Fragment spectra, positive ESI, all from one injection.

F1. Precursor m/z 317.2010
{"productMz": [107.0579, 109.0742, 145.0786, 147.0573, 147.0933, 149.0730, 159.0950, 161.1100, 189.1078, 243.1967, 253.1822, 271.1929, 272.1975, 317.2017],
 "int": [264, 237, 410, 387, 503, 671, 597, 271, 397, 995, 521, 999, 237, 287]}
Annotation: No confident match or formula. It comes off at 5.0 min.

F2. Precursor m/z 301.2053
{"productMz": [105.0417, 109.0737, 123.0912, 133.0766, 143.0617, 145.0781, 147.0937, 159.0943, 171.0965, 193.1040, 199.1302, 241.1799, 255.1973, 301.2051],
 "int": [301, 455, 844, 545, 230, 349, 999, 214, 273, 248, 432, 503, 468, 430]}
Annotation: Not annotated. It comes off at 5.1 min.

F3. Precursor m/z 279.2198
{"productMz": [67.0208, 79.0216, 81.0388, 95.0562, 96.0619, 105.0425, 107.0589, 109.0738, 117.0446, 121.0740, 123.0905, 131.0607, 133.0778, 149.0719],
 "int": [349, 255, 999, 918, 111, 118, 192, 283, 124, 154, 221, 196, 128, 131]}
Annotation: Unknown. It comes off at 5.1 min.

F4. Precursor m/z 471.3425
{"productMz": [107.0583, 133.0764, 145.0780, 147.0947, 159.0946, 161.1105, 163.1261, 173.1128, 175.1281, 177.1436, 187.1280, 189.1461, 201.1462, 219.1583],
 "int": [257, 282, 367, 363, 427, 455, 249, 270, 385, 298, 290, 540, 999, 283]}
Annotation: Small ions: 133.0764 C8H9N2+. It comes off at 4.7 min.

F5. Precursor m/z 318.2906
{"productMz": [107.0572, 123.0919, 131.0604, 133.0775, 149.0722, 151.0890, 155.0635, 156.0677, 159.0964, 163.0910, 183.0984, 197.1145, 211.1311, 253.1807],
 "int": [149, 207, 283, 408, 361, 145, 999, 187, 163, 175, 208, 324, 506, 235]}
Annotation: Small ions: 123.0919 C7H11N2+. It comes off at 4.8 min.

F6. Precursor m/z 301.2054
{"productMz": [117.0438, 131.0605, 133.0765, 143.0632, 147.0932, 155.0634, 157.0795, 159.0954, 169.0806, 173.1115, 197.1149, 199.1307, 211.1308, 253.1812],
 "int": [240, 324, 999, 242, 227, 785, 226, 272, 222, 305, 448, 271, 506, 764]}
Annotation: Unknown. It comes off at 4.8 min.

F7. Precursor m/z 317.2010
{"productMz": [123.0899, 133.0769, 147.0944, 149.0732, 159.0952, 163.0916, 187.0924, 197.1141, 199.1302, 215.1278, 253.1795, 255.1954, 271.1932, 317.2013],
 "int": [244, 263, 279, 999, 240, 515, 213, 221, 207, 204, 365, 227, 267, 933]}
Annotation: No confident match or formula. It comes off at 4.8 min.

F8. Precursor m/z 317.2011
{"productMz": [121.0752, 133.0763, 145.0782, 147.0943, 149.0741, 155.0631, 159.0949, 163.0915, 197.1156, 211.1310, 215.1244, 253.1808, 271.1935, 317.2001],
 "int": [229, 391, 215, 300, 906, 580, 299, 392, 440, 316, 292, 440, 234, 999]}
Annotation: Small ions: 133.0763 C8H9N2+. It comes off at 4.8 min.

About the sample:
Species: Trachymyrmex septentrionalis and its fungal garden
Mass spectrometer: impact HD
Extract: dichloromethane:methanol 2:1
Material: fungus garden
Latitude and longitude as deposited: 34.59 N, 78.45 W
Study: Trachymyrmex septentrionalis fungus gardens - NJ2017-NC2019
